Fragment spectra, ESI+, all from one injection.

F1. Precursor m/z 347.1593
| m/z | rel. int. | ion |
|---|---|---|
| 347.160 | 100 | precursor |
| 345.186 | 7 |  |
| 292.102 | 5 |  |
| 291.097 | 47 | C10H21NaO6P+ loss of C4H8 |
| 237.035 | 2 |  |
| 235.033 | 18 | C6H13NaO6P+ |
| 235.007 | 4 |  |
| 232.129 | 2 |  |
| 211.234 | 2 |  |
| 155.083 | 2 |  |
| 155.063 | 5 |  |
| 153.093 | 2 |  |
| 143.979 | 2 |  |
| 135.111 | 2 |  |
| 121.092 | 2 |  |
| 119.081 | 3 |  |
| 95.081 | 2 |  |
| 82.080 | 2 |  |
ID: Ion formula probably C14H29NaO6P+. A better scan would help confirm this. tR 4.4 min.

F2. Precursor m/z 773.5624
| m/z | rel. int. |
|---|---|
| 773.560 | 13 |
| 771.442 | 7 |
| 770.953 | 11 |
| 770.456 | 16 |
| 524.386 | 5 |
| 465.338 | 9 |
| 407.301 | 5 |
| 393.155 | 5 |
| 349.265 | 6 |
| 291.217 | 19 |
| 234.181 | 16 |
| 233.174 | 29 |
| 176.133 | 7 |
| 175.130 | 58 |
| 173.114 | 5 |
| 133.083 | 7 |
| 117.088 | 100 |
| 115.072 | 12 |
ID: Ion formula probably C39H81O14+. A better scan would help confirm this. Some main peaks are unassigned, so the spectrum may be mixed. tR 4.5 min.

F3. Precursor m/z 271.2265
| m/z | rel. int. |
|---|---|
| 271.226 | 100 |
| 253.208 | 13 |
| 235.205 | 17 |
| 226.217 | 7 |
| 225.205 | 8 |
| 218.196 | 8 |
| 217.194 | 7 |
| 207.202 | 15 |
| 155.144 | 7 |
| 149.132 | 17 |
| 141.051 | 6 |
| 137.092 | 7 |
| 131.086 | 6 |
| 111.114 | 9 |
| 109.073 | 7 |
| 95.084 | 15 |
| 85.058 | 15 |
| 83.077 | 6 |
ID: Ion formula probably C16H31O3+. tR 4.5 min.

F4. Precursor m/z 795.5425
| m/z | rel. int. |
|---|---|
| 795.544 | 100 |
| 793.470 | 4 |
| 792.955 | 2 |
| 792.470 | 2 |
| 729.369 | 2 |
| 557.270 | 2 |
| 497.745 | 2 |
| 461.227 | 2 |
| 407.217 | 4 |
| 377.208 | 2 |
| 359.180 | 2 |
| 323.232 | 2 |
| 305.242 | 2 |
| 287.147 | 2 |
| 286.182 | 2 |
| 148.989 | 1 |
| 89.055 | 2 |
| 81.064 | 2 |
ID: Ion formula probably C39H80NaO14+. Another ion of the same compound would help confirm this. tR 4.5 min.

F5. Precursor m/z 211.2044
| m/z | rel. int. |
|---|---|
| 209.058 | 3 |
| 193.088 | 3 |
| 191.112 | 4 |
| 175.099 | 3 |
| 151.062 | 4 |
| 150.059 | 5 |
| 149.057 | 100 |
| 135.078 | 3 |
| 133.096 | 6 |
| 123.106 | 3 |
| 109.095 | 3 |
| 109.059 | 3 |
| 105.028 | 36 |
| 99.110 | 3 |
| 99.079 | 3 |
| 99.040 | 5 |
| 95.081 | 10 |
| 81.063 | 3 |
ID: Composition C14H27O+; not identified further. A better scan would help confirm this. Some main peaks are unassigned, so the spectrum may be mixed. tR 4.5 min.

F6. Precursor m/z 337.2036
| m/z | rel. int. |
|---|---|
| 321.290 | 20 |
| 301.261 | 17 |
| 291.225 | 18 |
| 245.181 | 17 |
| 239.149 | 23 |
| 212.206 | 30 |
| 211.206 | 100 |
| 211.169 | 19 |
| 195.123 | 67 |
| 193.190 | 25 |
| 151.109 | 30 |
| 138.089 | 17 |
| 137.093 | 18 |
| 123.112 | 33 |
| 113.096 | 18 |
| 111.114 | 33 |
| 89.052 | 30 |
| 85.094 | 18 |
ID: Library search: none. Formula: undetermined. tR 4.5 min.

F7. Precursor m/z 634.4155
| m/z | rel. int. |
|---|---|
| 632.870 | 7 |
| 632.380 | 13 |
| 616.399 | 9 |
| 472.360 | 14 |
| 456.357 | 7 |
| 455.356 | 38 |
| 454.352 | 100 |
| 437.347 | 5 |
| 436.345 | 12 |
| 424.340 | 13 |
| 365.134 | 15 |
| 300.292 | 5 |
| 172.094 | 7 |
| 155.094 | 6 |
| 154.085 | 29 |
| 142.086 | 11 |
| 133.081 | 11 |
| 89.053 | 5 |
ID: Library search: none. Formula: undetermined. Neutral losses: C6H10O5 to 472.360, C6H12O6 to 454.352. tR 4.5 min.

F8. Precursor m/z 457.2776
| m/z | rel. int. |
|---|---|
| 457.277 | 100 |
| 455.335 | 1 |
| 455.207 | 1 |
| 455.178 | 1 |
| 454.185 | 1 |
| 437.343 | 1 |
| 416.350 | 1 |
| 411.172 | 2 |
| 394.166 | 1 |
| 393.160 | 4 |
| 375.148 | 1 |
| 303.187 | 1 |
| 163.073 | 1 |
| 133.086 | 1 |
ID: Ion formula probably C22H42NaO8+. Another ion of the same compound would help confirm this. tR 4.5 min.

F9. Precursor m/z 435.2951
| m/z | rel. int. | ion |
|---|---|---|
| 433.257 | 10 |  |
| 428.146 | 10 |  |
| 397.312 | 13 |  |
| 318.203 | 18 |  |
| 317.193 | 100 | C16H29O6+ |
| 283.177 | 8 | C12H27O7+ |
| 273.166 | 9 | C14H25O5+ |
| 255.160 | 29 |  |
| 217.103 | 23 |  |
| 173.080 | 9 | C8H13O4+ |
| 163.131 | 99 | C8H19O3+ |
| 163.073 | 17 | C10H11O2+ |
| 157.080 | 16 |  |
| 155.069 | 88 | C8H11O3+ |
| 146.124 | 15 |  |
| 145.120 | 74 |  |
| 107.067 | 20 |  |
| 89.055 | 30 |  |
ID: Tentatively Bis[2-(2-butoxyethoxy)ethyl] hexandioate, CCCCOCCOCCOC(=O)CCCCC(=O)OCCOCCOCCCC or a related isomer (C22H42O8, [M+H]+). A better scan would help confirm this. tR 4.5 min.
Structure candidates for C22H42O8 [M+H]+, most likely first: Bis[2-(2-butoxyethoxy)ethyl] hexandioate, CCCCOCCOCCOC(=O)CCCCC(=O)OCCOCCOCCCC, p=17%; CCCCCCCCCCCC(=O)OCC(O)C1OCC(OCCO)C1OCCO, p=7%; CCCCOCCOCCOC(=O)C(CCCC(=O)O)CCOCCOCCCC, p=7%; CCCCOCCOCCOC(=O)CCCC(CCOCCOCCCC)C(=O)O, p=5%; bis[2-[2-(2-methylpropoxy)ethoxy]ethyl] hexanedioate, CC(C)COCCOCCOC(=O)CCCCC(=O)OCCOCCOCC(C)C, p=3%; other, p=61%

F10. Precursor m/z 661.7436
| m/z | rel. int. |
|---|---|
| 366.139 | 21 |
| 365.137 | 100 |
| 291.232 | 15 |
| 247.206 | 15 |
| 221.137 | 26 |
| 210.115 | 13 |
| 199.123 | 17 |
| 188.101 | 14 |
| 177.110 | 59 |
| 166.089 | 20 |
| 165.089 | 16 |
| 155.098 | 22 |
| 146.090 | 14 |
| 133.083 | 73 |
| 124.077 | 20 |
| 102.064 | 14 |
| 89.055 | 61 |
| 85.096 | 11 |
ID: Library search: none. Formula: undetermined. Small ions: 146.090 C5H12N3O2+, 102.064 C3H8N3O+. tR 4.5 min.

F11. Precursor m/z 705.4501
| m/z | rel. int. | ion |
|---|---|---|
| 703.441 | 3 |  |
| 702.934 | 4 |  |
| 702.413 | 3 |  |
| 366.139 | 19 |  |
| 365.136 | 100 | C22H21O5+ |
| 291.232 | 6 | C19H31O2+ |
| 265.164 | 5 | C12H25O6+ |
| 247.205 | 3 |  |
| 243.151 | 6 |  |
| 221.138 | 9 | C10H21O5+ |
| 199.124 | 5 |  |
| 177.111 | 11 | C8H17O4+ |
| 165.090 | 2 |  |
| 155.097 | 4 |  |
| 133.083 | 13 |  |
| 124.078 | 2 |  |
| 89.055 | 6 |  |
| 87.039 | 2 |  |
ID: Ion formula probably C36H65O13+. tR 4.6 min.
Structure candidates for C36H64O13 [M+H]+, most likely first: CC(C)(C)CC(C)(C)c1ccc(OCCOCCOCCOCCOCCOCCOCCOCCOCCOCCOCC(=O)O)cc1, p=10%; CCCCCCCCCc1ccc(OCCOCCOCCOCCOCCOCCOCCOCCOCCOCCOC(=O)O)cc1 (in silico), p=8%; other, p=82%

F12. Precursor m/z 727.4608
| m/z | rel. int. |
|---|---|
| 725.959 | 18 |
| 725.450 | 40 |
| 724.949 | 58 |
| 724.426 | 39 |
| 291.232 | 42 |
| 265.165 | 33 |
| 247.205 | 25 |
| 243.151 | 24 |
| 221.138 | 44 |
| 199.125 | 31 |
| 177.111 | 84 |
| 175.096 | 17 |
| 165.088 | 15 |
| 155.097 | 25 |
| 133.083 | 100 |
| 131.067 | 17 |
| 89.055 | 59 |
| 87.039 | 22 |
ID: Ion formula probably C37H68NaO12+. This spectrum alone may not be enough to confirm it. tR 4.6 min.

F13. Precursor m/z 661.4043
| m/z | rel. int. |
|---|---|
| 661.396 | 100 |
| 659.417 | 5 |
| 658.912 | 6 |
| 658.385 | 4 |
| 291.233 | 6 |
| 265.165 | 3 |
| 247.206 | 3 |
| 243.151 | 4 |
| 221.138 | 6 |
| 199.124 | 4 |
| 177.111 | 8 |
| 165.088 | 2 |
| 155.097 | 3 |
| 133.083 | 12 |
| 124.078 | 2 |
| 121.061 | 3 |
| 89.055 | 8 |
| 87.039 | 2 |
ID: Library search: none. Formula: undetermined. tR 4.6 min.

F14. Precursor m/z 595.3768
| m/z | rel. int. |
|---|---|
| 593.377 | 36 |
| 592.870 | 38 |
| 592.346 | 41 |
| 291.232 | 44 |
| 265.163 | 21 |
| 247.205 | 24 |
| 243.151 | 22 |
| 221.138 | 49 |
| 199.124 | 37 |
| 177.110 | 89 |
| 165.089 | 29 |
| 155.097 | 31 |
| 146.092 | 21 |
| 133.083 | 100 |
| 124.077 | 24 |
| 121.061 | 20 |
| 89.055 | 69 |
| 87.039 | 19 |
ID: Ion C31H56NaO9+, likely [M+Na]+ of C31H56O9; structure open. tR 4.7 min.

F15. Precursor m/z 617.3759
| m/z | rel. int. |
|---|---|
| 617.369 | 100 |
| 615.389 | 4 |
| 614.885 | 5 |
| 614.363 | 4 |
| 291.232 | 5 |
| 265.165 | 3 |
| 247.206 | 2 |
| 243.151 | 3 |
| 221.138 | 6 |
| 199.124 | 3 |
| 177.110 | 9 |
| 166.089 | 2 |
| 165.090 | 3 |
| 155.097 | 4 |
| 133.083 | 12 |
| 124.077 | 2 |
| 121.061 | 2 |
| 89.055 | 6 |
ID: Ion formula probably C28H57O14+. A better scan would help confirm this. tR 4.7 min.

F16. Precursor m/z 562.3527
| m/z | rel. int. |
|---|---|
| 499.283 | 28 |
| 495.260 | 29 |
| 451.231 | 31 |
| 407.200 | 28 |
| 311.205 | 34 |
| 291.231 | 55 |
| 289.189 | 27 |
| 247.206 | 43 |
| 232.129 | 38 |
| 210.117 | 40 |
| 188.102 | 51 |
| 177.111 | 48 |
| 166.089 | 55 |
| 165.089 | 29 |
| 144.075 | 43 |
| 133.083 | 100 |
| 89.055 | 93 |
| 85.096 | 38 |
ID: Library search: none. Formula: undetermined. Small ions: 144.075 C5H10N3O2+. tR 4.7 min.

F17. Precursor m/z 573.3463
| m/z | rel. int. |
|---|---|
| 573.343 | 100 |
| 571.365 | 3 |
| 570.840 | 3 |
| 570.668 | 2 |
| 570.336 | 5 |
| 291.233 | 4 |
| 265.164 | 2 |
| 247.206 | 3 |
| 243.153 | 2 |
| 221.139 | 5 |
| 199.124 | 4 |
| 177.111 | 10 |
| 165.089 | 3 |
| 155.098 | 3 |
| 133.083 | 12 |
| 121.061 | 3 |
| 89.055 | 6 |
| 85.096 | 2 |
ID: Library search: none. Formula: undetermined. tR 4.7 min.

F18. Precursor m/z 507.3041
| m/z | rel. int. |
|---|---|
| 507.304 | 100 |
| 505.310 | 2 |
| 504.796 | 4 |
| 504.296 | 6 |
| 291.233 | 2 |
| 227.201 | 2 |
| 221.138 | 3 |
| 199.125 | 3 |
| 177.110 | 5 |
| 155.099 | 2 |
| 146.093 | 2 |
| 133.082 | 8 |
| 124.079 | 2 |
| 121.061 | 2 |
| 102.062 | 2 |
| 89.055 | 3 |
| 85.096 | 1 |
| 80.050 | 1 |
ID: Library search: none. Formula: undetermined. Small ions: 80.050 C5H6N+. tR 4.7 min.

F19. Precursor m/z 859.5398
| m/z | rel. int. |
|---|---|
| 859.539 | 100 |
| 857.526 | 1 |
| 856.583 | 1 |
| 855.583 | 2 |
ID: Ion formula probably C43H80NaO15+. A better scan would help confirm this. tR 4.7 min.

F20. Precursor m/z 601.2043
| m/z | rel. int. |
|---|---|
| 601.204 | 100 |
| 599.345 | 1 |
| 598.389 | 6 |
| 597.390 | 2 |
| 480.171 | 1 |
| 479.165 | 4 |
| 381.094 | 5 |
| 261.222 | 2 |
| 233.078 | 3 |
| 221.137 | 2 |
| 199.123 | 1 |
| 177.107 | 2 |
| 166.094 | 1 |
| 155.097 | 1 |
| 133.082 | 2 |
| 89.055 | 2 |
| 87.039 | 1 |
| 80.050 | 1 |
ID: Ion formula probably C25H38NaO15+. This spectrum alone may not be enough to confirm it. tR 4.8 min.

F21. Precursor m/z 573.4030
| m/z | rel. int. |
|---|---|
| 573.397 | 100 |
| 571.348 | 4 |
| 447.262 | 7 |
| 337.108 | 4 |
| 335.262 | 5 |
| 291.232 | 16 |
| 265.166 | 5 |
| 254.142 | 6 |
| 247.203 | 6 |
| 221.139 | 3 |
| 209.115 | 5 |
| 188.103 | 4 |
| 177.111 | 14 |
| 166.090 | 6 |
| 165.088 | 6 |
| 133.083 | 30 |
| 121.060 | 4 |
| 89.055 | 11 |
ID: Ion formula probably C31H57O9+. A better scan would help confirm this. tR 4.8 min.

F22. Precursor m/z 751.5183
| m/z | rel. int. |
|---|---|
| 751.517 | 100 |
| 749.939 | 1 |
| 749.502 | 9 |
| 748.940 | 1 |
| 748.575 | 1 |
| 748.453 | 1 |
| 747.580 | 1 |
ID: Composition C37H76NaO13+; not identified further. Another ion of the same compound would help confirm this. tR 4.8 min.

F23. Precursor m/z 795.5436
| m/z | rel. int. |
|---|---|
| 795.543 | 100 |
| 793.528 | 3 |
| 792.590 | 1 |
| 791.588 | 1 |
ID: Ion formula probably C39H80NaO14+. Another ion of the same compound would help confirm this. tR 4.8 min.

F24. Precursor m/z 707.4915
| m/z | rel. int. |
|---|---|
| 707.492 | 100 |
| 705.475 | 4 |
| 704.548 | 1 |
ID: Composition C35H72NaO12+; not identified further. Another ion of the same compound would help confirm this. tR 4.8 min.

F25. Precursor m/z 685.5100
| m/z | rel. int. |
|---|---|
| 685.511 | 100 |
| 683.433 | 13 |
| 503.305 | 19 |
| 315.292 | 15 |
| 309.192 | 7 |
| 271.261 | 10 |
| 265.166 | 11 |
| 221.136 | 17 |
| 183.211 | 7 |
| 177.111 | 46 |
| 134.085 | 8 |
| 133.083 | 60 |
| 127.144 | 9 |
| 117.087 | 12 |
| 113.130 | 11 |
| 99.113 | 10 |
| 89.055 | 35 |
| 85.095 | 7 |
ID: Ion formula probably C35H73O12+. A better scan would help confirm this. tR 4.8 min.

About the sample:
Source: Homo sapiens
Instrument: maXis
Study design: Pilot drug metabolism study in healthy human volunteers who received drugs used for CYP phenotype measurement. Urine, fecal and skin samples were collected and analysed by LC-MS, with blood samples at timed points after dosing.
Sample: material: skin; clinical group: healthy
Dataset: DrugMetabolism
